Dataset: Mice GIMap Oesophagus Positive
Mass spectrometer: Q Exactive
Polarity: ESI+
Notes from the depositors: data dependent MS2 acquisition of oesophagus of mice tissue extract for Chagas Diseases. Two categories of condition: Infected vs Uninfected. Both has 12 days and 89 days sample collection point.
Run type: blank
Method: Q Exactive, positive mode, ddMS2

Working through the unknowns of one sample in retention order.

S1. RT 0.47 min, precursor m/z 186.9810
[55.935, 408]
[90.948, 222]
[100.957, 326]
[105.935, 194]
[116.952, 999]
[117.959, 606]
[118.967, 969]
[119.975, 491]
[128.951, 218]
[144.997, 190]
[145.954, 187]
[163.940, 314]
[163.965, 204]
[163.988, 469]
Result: Reads as inorganic or metal-containing ion.

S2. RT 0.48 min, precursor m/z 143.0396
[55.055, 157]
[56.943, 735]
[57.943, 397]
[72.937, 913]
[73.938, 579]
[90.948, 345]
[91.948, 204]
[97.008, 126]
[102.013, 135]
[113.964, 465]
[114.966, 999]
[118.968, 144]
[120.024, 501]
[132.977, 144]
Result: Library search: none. Formula: undetermined.

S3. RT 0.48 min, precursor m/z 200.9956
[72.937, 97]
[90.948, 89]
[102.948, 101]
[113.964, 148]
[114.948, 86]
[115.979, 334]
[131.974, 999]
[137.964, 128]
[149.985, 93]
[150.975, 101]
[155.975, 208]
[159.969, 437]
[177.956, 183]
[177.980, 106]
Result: Reads as inorganic or metal-containing ion.

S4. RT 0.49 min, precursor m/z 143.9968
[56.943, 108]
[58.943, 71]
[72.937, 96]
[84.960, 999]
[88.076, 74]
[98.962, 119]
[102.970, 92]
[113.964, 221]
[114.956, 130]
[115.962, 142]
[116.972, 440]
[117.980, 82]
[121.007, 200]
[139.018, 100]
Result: Reads as inorganic or metal-containing ion.

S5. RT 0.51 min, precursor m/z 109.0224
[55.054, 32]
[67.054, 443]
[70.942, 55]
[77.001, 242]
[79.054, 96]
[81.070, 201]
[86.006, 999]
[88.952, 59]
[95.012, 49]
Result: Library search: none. Formula: undetermined.

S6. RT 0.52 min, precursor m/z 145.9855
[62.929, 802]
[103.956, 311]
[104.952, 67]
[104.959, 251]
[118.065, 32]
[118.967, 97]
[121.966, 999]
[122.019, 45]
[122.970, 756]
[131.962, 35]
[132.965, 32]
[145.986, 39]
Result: Reads as inorganic or metal-containing ion.

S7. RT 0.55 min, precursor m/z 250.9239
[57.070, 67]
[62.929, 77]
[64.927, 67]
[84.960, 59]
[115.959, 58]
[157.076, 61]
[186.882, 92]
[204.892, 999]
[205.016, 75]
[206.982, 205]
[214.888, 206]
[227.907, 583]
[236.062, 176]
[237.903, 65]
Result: Reads as inorganic or metal-containing ion.

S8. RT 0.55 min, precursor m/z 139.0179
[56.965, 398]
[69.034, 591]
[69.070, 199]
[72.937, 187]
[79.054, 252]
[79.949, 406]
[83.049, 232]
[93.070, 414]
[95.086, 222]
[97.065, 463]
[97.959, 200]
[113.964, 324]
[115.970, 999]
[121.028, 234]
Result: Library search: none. Formula: undetermined.

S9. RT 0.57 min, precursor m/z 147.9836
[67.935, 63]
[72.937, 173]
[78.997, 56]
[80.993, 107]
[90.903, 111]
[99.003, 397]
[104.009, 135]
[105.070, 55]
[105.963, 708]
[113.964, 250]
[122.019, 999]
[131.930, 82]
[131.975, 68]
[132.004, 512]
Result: Reads as inorganic or metal-containing ion. This scan alone may not settle the call.

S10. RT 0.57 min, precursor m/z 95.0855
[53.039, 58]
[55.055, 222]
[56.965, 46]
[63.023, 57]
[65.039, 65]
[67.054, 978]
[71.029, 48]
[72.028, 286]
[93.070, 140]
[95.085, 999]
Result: Ion formula probably C7H11+.
Annotated peaks: 95.085 = C7H11+ precursor | 67.054 = C5H7+ | 65.039 = C5H5+ | 55.055 = C4H7+ | 53.039 = C4H5+

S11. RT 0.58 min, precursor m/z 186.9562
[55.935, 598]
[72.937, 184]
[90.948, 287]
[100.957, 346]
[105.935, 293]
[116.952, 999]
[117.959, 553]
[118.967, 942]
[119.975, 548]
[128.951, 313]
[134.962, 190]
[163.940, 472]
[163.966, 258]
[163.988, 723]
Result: Reads as inorganic or metal-containing ion.

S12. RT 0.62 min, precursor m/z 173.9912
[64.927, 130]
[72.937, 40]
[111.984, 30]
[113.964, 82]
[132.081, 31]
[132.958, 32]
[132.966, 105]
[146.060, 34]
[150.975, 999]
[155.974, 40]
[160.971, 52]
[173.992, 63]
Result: Reads as inorganic or metal-containing ion.

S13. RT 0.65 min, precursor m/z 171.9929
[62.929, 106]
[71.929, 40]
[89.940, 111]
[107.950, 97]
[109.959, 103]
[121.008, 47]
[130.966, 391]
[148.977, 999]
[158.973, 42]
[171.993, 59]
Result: Reads as inorganic or metal-containing ion.

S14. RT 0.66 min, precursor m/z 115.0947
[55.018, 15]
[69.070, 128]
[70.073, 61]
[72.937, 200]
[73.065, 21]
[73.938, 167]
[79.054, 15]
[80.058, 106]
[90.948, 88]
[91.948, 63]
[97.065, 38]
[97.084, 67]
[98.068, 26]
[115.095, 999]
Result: The ion is C6H12NO+. What was isolated is the M+1 isotope of that ion.

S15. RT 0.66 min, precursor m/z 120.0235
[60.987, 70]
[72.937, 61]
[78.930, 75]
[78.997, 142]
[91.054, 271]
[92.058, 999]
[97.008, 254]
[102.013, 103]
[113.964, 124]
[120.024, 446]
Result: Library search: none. Formula: undetermined. Losses from the precursor: H2O to 102.013.

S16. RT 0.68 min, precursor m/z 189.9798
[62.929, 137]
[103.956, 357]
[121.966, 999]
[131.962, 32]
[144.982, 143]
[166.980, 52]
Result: Reads as inorganic or metal-containing ion.

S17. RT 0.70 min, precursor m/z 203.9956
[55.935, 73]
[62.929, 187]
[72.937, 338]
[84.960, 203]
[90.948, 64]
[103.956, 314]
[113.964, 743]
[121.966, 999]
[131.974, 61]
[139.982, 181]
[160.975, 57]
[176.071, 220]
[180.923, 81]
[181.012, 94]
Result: Reads as inorganic or metal-containing ion.

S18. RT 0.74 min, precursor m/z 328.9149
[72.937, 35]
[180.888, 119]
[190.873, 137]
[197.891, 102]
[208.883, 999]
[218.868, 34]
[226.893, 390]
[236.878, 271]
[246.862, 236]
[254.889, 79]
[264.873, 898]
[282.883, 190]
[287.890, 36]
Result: Reads as inorganic or metal-containing ion.

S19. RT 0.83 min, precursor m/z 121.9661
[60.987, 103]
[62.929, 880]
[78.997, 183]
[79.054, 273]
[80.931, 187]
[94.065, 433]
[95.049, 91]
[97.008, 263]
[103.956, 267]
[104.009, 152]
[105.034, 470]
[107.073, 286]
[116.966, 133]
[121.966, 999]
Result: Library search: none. Formula: undetermined. Losses from the precursor: H2O to 103.956.

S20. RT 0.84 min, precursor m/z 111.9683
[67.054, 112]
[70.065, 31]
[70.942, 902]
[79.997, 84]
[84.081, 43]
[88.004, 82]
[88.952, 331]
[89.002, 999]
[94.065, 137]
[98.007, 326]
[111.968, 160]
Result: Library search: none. Formula: undetermined.

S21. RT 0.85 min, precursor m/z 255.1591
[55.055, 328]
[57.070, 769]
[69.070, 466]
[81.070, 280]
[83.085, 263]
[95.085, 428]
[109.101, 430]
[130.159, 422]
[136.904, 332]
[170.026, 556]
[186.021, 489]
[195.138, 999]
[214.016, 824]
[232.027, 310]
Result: Ion formula probably C14H23O4+.
Annotated peaks: 195.138 = C12H19O2+ | 109.101 = C8H13+ | 95.085 = C7H11+ | 83.085 = C6H11+ | 81.070 = C6H9+ | 69.070 = C5H9+ | 57.070 = C4H9+ | 55.055 = C4H7+

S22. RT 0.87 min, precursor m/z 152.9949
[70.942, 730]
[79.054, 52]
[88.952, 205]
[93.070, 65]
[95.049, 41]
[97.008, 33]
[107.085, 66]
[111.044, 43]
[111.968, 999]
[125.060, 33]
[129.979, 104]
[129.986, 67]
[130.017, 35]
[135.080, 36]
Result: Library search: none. Formula: undetermined.

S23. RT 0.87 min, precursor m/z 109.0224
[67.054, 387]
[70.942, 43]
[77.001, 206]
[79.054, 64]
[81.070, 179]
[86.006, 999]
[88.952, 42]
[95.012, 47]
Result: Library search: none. Formula: undetermined.

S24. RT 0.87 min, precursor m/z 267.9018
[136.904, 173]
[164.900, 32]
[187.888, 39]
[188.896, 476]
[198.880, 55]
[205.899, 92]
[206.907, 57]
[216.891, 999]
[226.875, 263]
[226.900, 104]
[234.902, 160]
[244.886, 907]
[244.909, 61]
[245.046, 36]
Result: Reads as inorganic or metal-containing ion.

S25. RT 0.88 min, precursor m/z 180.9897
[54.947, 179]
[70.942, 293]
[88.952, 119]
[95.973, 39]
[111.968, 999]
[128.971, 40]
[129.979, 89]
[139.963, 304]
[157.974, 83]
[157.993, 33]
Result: Reads as inorganic or metal-containing ion.

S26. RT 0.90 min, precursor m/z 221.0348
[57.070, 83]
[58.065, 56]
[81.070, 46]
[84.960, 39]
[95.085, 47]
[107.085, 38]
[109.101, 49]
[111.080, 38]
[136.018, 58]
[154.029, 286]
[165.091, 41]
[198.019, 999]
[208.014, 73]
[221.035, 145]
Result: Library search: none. Formula: undetermined.

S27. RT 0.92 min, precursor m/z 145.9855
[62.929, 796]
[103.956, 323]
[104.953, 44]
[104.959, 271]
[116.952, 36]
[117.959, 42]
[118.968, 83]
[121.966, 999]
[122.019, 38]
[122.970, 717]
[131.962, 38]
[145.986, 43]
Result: Reads as inorganic or metal-containing ion.

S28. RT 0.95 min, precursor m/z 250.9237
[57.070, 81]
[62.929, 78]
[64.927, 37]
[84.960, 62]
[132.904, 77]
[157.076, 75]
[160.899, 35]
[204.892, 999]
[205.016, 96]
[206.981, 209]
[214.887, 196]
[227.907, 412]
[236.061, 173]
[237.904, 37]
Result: Reads as inorganic or metal-containing ion.

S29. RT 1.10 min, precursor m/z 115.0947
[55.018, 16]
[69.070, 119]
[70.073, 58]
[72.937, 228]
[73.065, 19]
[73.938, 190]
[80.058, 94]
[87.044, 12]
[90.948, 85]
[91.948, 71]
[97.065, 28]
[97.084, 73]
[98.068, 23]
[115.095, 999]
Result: The ion is C6H12NO+. What was isolated is the M+1 isotope of that ion.
